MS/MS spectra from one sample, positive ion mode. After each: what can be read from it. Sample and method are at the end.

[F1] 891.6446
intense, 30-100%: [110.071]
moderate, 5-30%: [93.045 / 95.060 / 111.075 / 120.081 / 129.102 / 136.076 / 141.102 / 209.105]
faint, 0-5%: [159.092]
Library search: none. No formula scored well. Low-mass fragments fit 141.102 C7H13N2O+, 136.076 C8H10NO+, 129.102 C6H13N2O+, 120.081 C8H10N+, 110.071 C5H8N3+, 95.060 C5H7N2+, 93.045 C5H5N2+. Commonly read as 120.081 (phenylalanine immonium), 110.071 (histidine immonium), though other structures fit. The spectrum may be mixed. Elutes at 16.0 min. Collision energy 50.

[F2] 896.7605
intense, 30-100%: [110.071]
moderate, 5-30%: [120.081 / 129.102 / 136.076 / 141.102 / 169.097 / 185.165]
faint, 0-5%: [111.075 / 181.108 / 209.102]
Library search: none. No formula scored well. Low-mass fragments fit 169.097 C8H13N2O2+, 141.102 C7H13N2O+, 136.076 C8H10NO+, 129.102 C6H13N2O+, 120.081 C8H10N+, 110.071 C5H8N3+. Commonly read as 120.081 (phenylalanine immonium), 110.071 (histidine immonium), though other structures fit. The spectrum may be mixed. Elutes at 16.0 min. Collision energy 50.

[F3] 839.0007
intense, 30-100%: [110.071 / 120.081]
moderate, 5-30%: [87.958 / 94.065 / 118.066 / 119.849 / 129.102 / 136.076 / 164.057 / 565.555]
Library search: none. No formula scored well. Low-mass fragments fit 164.057 C6H6N5O+, 136.076 C8H10NO+, 129.102 C6H13N2O+, 110.071 C5H8N3+, 94.065 C6H8N+. Commonly read as 136.076 (tyrosine immonium), 110.071 (histidine immonium), though other structures fit. The spectrum may be mixed. Elutes at 15.9 min. Collision energy 50.

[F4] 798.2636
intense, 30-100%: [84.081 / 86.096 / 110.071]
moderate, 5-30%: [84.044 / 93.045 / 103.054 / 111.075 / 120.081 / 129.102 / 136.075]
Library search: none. No formula scored well. Low-mass fragments fit 129.102 C6H13N2O+, 120.081 C8H10N+, 110.071 C5H8N3+, 103.054 C8H7+, 93.045 C5H5N2+, 86.096 C5H12N+, 84.081 C5H10N+, 84.044 C4H6NO+. Commonly read as 120.081 (phenylalanine immonium), 110.071 (histidine immonium), 86.096 (leucine or isoleucine immonium), though other structures fit. The spectrum may be mixed. Elutes at 15.9 min. Collision energy 50.

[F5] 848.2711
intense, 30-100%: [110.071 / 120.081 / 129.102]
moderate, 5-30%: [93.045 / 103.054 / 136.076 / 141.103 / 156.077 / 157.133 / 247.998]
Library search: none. No formula scored well. Low-mass fragments fit 157.133 C8H17N2O+, 156.077 C6H10N3O2+, 136.076 C8H10NO+, 129.102 C6H13N2O+, 120.081 C8H10N+, 110.071 C5H8N3+, 103.054 C8H7+, 93.045 C5H5N2+. Commonly read as 120.081 (phenylalanine immonium), 110.071 (histidine immonium), though other structures fit. Elutes at 15.9 min. Collision energy 50.

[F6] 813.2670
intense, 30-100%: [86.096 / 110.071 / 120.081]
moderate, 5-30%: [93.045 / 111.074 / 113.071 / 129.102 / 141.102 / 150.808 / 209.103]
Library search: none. No formula scored well. Low-mass fragments fit 141.102 C7H13N2O+, 129.102 C6H13N2O+, 120.081 C8H10N+, 113.071 C5H9N2O+, 110.071 C5H8N3+, 93.045 C5H5N2+, 86.096 C5H12N+. Commonly read as 120.081 (phenylalanine immonium), 110.071 (histidine immonium), 86.096 (leucine or isoleucine immonium), though other structures fit. The spectrum may be mixed. Elutes at 16.0 min. Collision energy 50.

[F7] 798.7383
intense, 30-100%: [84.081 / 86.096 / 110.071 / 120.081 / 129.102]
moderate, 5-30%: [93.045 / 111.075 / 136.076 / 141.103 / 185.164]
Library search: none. No formula scored well. Low-mass fragments fit 141.103 C7H13N2O+, 136.076 C8H10NO+, 129.102 C6H13N2O+, 120.081 C8H10N+, 110.071 C5H8N3+, 93.045 C5H5N2+, 86.096 C5H12N+, 84.081 C5H10N+. Commonly read as 120.081 (phenylalanine immonium), 110.071 (histidine immonium), 86.096 (leucine or isoleucine immonium), though other structures fit. The spectrum may be mixed. Elutes at 16.1 min. Collision energy 50.

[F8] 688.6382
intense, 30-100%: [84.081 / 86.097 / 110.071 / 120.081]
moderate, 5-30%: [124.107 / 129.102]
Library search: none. No formula scored well. Low-mass fragments fit 129.102 C6H13N2O+, 110.071 C5H8N3+, 86.097 C5H12N+, 84.081 C5H10N+. Commonly read as 110.071 (histidine immonium), 86.097 (leucine or isoleucine immonium), 84.081 (lysine or pipecolate immonium), though other structures fit. The spectrum may be mixed. Elutes at 16.0 min. Collision energy 50.

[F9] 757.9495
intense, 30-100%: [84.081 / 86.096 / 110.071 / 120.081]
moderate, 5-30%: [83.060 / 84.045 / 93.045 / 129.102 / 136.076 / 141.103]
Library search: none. No formula scored well. Low-mass fragments fit 136.076 C8H10NO+, 129.102 C6H13N2O+, 120.081 C8H10N+, 110.071 C5H8N3+, 93.045 C5H5N2+, 86.096 C5H12N+, 84.081 C5H10N+, 84.045 C4H6NO+, 83.060 C4H7N2+. Commonly read as 120.081 (phenylalanine immonium), 110.071 (histidine immonium), 86.096 (leucine or isoleucine immonium), though other structures fit. The spectrum may be mixed. Elutes at 16.1 min. Collision energy 50.

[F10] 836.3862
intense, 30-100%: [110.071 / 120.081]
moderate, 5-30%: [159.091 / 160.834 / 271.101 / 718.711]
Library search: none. No formula scored well. Low-mass fragments fit 159.091 C10H11N2+, 120.081 C8H10N+, 110.071 C5H8N3+. Commonly read as 159.091 (tryptophan immonium), 120.081 (phenylalanine immonium), 110.071 (histidine immonium), though other structures fit. The spectrum may be mixed. Elutes at 16.0 min. Collision energy 50.

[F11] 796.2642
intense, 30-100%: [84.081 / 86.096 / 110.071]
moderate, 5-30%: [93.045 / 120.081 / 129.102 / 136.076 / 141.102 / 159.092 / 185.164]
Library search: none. No formula scored well. Low-mass fragments fit 141.102 C7H13N2O+, 136.076 C8H10NO+, 129.102 C6H13N2O+, 120.081 C8H10N+, 110.071 C5H8N3+, 93.045 C5H5N2+, 86.096 C5H12N+, 84.081 C5H10N+. Commonly read as 120.081 (phenylalanine immonium), 110.071 (histidine immonium), 86.096 (leucine or isoleucine immonium), though other structures fit. The spectrum may be mixed. Elutes at 16.2 min. Collision energy 50.

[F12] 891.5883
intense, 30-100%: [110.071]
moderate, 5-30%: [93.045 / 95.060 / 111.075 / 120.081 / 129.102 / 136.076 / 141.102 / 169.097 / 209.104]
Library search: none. No formula scored well. Low-mass fragments fit 169.097 C8H13N2O2+, 141.102 C7H13N2O+, 136.076 C8H10NO+, 129.102 C6H13N2O+, 120.081 C8H10N+, 110.071 C5H8N3+, 95.060 C5H7N2+, 93.045 C5H5N2+. Commonly read as 120.081 (phenylalanine immonium), 110.071 (histidine immonium), though other structures fit. The spectrum may be mixed. Elutes at 15.9 min. Collision energy 50.

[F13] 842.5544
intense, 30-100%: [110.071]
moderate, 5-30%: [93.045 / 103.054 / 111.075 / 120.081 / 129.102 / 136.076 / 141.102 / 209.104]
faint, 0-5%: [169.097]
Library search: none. No formula scored well. Low-mass fragments fit 141.102 C7H13N2O+, 136.076 C8H10NO+, 129.102 C6H13N2O+, 120.081 C8H10N+, 110.071 C5H8N3+, 103.054 C8H7+, 93.045 C5H5N2+. Commonly read as 120.081 (phenylalanine immonium), 110.071 (histidine immonium), though other structures fit. The spectrum may be mixed. Elutes at 16.0 min. Collision energy 50.

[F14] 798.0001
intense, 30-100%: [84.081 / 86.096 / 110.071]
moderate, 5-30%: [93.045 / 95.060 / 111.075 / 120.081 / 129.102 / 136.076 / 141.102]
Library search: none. No formula scored well. Low-mass fragments fit 141.102 C7H13N2O+, 136.076 C8H10NO+, 129.102 C6H13N2O+, 120.081 C8H10N+, 110.071 C5H8N3+, 95.060 C5H7N2+, 93.045 C5H5N2+, 86.096 C5H12N+, 84.081 C5H10N+. Commonly read as 120.081 (phenylalanine immonium), 110.071 (histidine immonium), 86.096 (leucine or isoleucine immonium), though other structures fit. The spectrum may be mixed. Elutes at 16.2 min. Collision energy 50.

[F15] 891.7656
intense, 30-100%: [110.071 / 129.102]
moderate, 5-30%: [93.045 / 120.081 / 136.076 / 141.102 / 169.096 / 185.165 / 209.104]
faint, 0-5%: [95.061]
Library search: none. No formula scored well. Low-mass fragments fit 141.102 C7H13N2O+, 136.076 C8H10NO+, 129.102 C6H13N2O+, 120.081 C8H10N+, 110.071 C5H8N3+, 93.045 C5H5N2+. Commonly read as 120.081 (phenylalanine immonium), 110.071 (histidine immonium), though other structures fit. The spectrum may be mixed. Elutes at 15.9 min. Collision energy 50.

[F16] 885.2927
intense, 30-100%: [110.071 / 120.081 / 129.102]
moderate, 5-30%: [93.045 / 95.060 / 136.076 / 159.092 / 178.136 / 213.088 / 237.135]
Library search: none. No formula scored well. Low-mass fragments fit 159.092 C10H11N2+, 136.076 C8H10NO+, 129.102 C6H13N2O+, 120.081 C8H10N+, 110.071 C5H8N3+, 95.060 C5H7N2+, 93.045 C5H5N2+. Commonly read as 120.081 (phenylalanine immonium), 110.071 (histidine immonium), though other structures fit. Elutes at 16.2 min. Collision energy 50.

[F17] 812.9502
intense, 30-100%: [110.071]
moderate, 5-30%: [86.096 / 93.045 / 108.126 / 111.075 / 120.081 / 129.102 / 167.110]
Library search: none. No formula scored well. Low-mass fragments fit 129.102 C6H13N2O+, 120.081 C8H10N+, 110.071 C5H8N3+, 93.045 C5H5N2+, 86.096 C5H12N+. Commonly read as 120.081 (phenylalanine immonium), 110.071 (histidine immonium), 86.096 (leucine or isoleucine immonium), though other structures fit. Elutes at 15.9 min. Collision energy 50.

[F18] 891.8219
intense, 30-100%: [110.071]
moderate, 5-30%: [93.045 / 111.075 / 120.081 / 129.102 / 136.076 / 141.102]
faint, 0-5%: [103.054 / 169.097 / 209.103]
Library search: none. No formula scored well. Low-mass fragments fit 141.102 C7H13N2O+, 136.076 C8H10NO+, 129.102 C6H13N2O+, 120.081 C8H10N+, 110.071 C5H8N3+, 93.045 C5H5N2+. Commonly read as 120.081 (phenylalanine immonium), 110.071 (histidine immonium), though other structures fit. The spectrum may be mixed. Elutes at 15.9 min. Collision energy 50.

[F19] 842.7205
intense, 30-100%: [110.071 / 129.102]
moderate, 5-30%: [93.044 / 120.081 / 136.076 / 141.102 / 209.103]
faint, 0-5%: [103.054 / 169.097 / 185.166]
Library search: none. No formula scored well. Low-mass fragments fit 141.102 C7H13N2O+, 136.076 C8H10NO+, 129.102 C6H13N2O+, 120.081 C8H10N+, 110.071 C5H8N3+, 93.044 C5H5N2+. Commonly read as 120.081 (phenylalanine immonium), 110.071 (histidine immonium), though other structures fit. The spectrum may be mixed. Elutes at 16.1 min. Collision energy 50.

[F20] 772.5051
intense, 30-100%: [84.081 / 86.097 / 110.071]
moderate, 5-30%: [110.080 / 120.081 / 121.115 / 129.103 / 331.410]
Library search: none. No formula scored well. Low-mass fragments fit 120.081 C8H10N+, 110.071 C5H8N3+, 86.097 C5H12N+, 84.081 C5H10N+. Commonly read as 120.081 (phenylalanine immonium), 110.071 (histidine immonium), 86.097 (leucine or isoleucine immonium), though other structures fit. Elutes at 16.2 min. Collision energy 50.

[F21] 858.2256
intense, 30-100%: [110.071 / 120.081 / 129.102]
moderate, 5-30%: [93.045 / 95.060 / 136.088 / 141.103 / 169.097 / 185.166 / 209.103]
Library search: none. No formula scored well. Low-mass fragments fit 169.097 C8H13N2O2+, 141.103 C7H13N2O+, 129.102 C6H13N2O+, 120.081 C8H10N+, 110.071 C5H8N3+, 95.060 C5H7N2+, 93.045 C5H5N2+. Commonly read as 120.081 (phenylalanine immonium), 110.071 (histidine immonium), though other structures fit. Elutes at 16.1 min. Collision energy 50.

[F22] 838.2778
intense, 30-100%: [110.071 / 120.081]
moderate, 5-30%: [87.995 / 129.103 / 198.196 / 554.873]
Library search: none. No formula scored well. Low-mass fragments fit 120.081 C8H10N+, 110.071 C5H8N3+. Commonly read as 120.081 (phenylalanine immonium), 110.071 (histidine immonium), though other structures fit. The spectrum may be mixed. Elutes at 15.9 min. Collision energy 50.

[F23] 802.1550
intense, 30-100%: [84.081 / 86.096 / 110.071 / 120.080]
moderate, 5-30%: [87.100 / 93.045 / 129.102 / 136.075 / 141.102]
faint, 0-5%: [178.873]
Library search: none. No formula scored well. Low-mass fragments fit 141.102 C7H13N2O+, 136.075 C8H10NO+, 129.102 C6H13N2O+, 120.080 C8H10N+, 110.071 C5H8N3+, 93.045 C5H5N2+, 86.096 C5H12N+, 84.081 C5H10N+. Commonly read as 120.080 (phenylalanine immonium), 110.071 (histidine immonium), 86.096 (leucine or isoleucine immonium), though other structures fit. The spectrum may be mixed. Elutes at 16.0 min. Collision energy 50.

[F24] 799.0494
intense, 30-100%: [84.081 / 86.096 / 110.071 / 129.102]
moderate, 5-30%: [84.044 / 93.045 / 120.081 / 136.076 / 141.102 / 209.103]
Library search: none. No formula scored well. Low-mass fragments fit 141.102 C7H13N2O+, 136.076 C8H10NO+, 129.102 C6H13N2O+, 120.081 C8H10N+, 110.071 C5H8N3+, 93.045 C5H5N2+, 86.096 C5H12N+, 84.081 C5H10N+, 84.044 C4H6NO+. Commonly read as 120.081 (phenylalanine immonium), 110.071 (histidine immonium), 86.096 (leucine or isoleucine immonium), though other structures fit. The spectrum may be mixed. Elutes at 16.3 min. Collision energy 50.

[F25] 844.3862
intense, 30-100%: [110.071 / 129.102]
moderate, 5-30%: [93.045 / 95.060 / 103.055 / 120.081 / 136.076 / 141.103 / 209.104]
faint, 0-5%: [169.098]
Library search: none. No formula scored well. Low-mass fragments fit 136.076 C8H10NO+, 129.102 C6H13N2O+, 120.081 C8H10N+, 110.071 C5H8N3+, 103.055 C8H7+, 95.060 C5H7N2+, 93.045 C5H5N2+. Commonly read as 120.081 (phenylalanine immonium), 110.071 (histidine immonium), though other structures fit. The spectrum may be mixed. Elutes at 16.1 min. Collision energy 50.

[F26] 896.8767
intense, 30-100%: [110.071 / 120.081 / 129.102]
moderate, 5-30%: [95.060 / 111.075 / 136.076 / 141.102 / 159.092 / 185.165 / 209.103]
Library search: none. No formula scored well. Low-mass fragments fit 159.092 C10H11N2+, 141.102 C7H13N2O+, 136.076 C8H10NO+, 129.102 C6H13N2O+, 120.081 C8H10N+, 110.071 C5H8N3+, 95.060 C5H7N2+. Commonly read as 120.081 (phenylalanine immonium), 110.071 (histidine immonium), though other structures fit. The spectrum may be mixed. Elutes at 16.0 min. Collision energy 50.

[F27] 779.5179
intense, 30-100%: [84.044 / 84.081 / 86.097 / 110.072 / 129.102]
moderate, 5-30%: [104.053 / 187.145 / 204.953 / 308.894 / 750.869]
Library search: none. No formula scored well. Low-mass fragments fit 129.102 C6H13N2O+, 110.072 C5H8N3+, 86.097 C5H12N+, 84.081 C5H10N+, 84.044 C4H6NO+. Commonly read as 110.072 (histidine immonium), 86.097 (leucine or isoleucine immonium), 84.081 (lysine or pipecolate immonium), though other structures fit. The spectrum may be mixed. Elutes at 16.0 min. Collision energy 50.

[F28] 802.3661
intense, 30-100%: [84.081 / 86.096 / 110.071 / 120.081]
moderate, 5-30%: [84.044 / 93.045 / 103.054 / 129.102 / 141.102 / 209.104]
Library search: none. No formula scored well. Low-mass fragments fit 141.102 C7H13N2O+, 129.102 C6H13N2O+, 120.081 C8H10N+, 110.071 C5H8N3+, 103.054 C8H7+, 93.045 C5H5N2+, 86.096 C5H12N+, 84.081 C5H10N+, 84.044 C4H6NO+. Commonly read as 120.081 (phenylalanine immonium), 110.071 (histidine immonium), 86.096 (leucine or isoleucine immonium), though other structures fit. The spectrum may be mixed. Elutes at 16.2 min. Collision energy 50.

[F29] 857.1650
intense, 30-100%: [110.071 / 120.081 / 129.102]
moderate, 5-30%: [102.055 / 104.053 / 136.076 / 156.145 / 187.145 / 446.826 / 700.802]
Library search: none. No formula scored well. Low-mass fragments fit 136.076 C8H10NO+, 129.102 C6H13N2O+, 120.081 C8H10N+, 110.071 C5H8N3+, 102.055 C4H8NO2+. Commonly read as 136.076 (tyrosine immonium), 120.081 (phenylalanine immonium), 110.071 (histidine immonium), though other structures fit. The spectrum may be mixed. Elutes at 16.1 min. Collision energy 50.

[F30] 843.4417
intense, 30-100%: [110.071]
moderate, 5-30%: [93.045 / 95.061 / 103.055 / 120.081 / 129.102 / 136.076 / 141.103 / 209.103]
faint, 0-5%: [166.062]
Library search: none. No formula scored well. Low-mass fragments fit 141.103 C7H13N2O+, 136.076 C8H10NO+, 129.102 C6H13N2O+, 120.081 C8H10N+, 110.071 C5H8N3+, 95.061 C5H7N2+, 93.045 C5H5N2+. Commonly read as 120.081 (phenylalanine immonium), 110.071 (histidine immonium), though other structures fit. The spectrum may be mixed. Elutes at 16.1 min. Collision energy 50.

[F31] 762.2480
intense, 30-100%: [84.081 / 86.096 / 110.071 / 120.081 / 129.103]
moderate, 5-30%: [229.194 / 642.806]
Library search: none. No formula scored well. Low-mass fragments fit 110.071 C5H8N3+, 86.096 C5H12N+, 84.081 C5H10N+. Commonly read as 110.071 (histidine immonium), 86.096 (leucine or isoleucine immonium), 84.081 (lysine or pipecolate immonium), though other structures fit. The spectrum may be mixed. Elutes at 16.1 min. Collision energy 50.

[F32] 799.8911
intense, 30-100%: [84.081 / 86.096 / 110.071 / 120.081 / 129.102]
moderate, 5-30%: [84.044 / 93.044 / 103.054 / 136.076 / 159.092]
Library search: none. No formula scored well. Low-mass fragments fit 136.076 C8H10NO+, 129.102 C6H13N2O+, 120.081 C8H10N+, 110.071 C5H8N3+, 103.054 C8H7+, 93.044 C5H5N2+, 86.096 C5H12N+, 84.081 C5H10N+, 84.044 C4H6NO+. Commonly read as 120.081 (phenylalanine immonium), 110.071 (histidine immonium), 86.096 (leucine or isoleucine immonium), though other structures fit. The spectrum may be mixed. Elutes at 15.9 min. Collision energy 50.

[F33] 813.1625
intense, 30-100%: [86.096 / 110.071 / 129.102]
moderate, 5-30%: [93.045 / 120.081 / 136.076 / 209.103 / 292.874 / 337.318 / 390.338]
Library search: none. No formula scored well. Low-mass fragments fit 129.102 C6H13N2O+, 120.081 C8H10N+, 110.071 C5H8N3+, 93.045 C5H5N2+, 86.096 C5H12N+. Commonly read as 120.081 (phenylalanine immonium), 110.071 (histidine immonium), 86.096 (leucine or isoleucine immonium), though other structures fit. The spectrum may be mixed. Elutes at 15.9 min. Collision energy 50.

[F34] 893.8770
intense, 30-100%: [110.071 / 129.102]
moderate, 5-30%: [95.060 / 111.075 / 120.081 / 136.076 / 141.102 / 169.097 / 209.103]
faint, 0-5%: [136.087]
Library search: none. No formula scored well. Low-mass fragments fit 169.097 C8H13N2O2+, 141.102 C7H13N2O+, 136.076 C8H10NO+, 129.102 C6H13N2O+, 120.081 C8H10N+, 110.071 C5H8N3+, 95.060 C5H7N2+. Commonly read as 120.081 (phenylalanine immonium), 110.071 (histidine immonium), though other structures fit. The spectrum may be mixed. Elutes at 16.1 min. Collision energy 50.

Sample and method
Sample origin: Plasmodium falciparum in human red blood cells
MS platform: Thermo Orbitrap Exploris 240
Dose: 41 µM
Strain: PfD7-GFP
Health: infected
Time: 12 h
Material: red blood cells
Sample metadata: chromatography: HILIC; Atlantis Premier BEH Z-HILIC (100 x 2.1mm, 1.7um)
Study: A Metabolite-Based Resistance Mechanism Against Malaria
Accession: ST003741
